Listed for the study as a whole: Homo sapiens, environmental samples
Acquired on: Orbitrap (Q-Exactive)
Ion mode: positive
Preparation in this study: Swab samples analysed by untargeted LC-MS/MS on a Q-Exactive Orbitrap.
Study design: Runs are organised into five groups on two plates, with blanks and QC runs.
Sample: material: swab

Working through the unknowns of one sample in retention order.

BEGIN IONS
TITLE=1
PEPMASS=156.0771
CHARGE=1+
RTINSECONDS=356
87.056 9 C3H7N2O+ loss of C3H3NO
97.078 6
98.048 39
98.073 2
98.098 3
102.092 7
110.072 100 C5H8N3+ histidine immonium
111.076 6
111.093 4
112.087 4
114.066 10 C4H8N3O+ loss of C2H2O
114.103 5
115.966 3
138.104 3
139.074 30 C6H9N3O+•
140.080 2
156.080 2
END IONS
[M+H]+ of C6H9N3O2, probably histidine, NC(Cc1c[nH]cn1)C(=O)O. Estimated probability 0.73.
Candidates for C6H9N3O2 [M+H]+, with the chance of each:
  0.73 histidine, NC(Cc1c[nH]cn1)C(=O)O
  0.27 not listed

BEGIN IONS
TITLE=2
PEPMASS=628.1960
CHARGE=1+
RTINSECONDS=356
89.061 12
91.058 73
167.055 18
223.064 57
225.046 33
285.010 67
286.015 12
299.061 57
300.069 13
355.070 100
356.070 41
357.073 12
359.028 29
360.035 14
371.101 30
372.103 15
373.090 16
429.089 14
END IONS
Likely siloxane background ion. Estimated probability 0.95.

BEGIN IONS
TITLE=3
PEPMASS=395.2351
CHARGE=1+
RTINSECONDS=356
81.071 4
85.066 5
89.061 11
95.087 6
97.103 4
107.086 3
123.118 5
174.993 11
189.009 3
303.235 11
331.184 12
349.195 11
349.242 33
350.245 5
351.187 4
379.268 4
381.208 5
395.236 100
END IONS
Losses from the precursor: C2H6O to 349.195. Low-mass fragments fit 107.086 C8H11+, 95.087 C7H11+. Formula: undetermined. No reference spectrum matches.
